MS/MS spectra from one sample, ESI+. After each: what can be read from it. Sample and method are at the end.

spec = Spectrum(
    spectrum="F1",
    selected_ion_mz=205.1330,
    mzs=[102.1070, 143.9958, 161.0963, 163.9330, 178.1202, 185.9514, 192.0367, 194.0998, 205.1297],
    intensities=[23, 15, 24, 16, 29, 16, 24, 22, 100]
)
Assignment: Ion formula probably C10H18N2NaO+. Another ion of the same compound would help confirm this. RT = 3.8 min

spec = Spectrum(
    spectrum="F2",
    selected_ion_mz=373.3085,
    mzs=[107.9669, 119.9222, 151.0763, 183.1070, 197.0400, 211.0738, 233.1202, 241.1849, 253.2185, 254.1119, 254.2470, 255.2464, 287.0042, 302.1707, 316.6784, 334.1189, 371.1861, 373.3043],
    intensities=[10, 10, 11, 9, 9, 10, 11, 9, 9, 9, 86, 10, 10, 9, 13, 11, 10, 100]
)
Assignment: Ion formula probably C20H41N2O4+. This spectrum alone may not be enough to confirm it. RT = 5.5 min

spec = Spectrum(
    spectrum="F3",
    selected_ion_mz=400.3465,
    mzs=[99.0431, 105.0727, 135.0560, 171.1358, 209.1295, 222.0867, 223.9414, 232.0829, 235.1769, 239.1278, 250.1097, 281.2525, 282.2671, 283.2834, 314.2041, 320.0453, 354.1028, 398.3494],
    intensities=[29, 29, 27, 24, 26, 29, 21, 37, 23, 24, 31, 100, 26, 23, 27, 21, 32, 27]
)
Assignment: Ion formula probably C23H46NO4+. This scan alone may not settle the call. Much of the strong signal is not assigned to this ion. RT = 6.0 min

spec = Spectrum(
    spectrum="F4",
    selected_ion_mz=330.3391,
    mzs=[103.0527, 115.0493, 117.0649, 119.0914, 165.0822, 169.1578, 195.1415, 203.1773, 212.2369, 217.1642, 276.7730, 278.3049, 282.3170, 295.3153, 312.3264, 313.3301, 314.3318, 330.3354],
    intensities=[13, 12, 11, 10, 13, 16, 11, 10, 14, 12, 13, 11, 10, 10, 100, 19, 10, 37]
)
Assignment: Ion formula probably C20H44NO2+. RT = 6.5 min.
Peak formulas, by exact mass: 169.1578 C11H21O+; 212.2369 C14H30N+; 282.3170 C19H40N+ loss of CH4O2; 312.3264 C20H42NO+ loss of H2O; 330.3354 C20H44NO2+ precursor

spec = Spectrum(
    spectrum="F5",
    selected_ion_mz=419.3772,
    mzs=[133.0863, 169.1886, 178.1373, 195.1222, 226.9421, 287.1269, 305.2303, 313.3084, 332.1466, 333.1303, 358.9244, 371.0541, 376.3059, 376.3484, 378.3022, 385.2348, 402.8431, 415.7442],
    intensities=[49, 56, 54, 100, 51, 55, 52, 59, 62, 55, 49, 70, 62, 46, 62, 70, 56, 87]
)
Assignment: Ion formula probably C24H51O5+. This scan alone may not settle the call. Much of the strong signal is not assigned to this ion. RT = 8.4 min

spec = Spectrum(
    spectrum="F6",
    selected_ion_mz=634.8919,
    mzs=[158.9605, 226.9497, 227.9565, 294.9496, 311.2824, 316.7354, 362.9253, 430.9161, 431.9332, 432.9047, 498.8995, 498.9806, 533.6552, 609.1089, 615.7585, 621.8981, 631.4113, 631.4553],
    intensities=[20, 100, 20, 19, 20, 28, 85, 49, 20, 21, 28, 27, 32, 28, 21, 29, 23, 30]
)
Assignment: Reads as inorganic or metal-containing ion. RT = 9.2 min

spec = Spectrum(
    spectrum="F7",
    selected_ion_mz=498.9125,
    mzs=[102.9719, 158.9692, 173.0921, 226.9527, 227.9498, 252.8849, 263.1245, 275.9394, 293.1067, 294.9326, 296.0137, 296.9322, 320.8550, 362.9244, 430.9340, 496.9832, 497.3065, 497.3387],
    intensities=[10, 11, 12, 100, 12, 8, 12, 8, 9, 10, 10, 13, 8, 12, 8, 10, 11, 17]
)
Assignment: Reads as inorganic or metal-containing ion. RT = 9.3 min

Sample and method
Species: Homo sapiens
Mass spectrometer: maXis
Preparation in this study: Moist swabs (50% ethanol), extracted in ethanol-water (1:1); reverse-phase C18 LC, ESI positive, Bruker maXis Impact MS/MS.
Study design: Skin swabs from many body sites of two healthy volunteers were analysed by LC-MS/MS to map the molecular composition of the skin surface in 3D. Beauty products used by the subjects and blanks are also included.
Clinical group: healthy
Extract: ethanol-water (1:1)
Material: skin swab
Method: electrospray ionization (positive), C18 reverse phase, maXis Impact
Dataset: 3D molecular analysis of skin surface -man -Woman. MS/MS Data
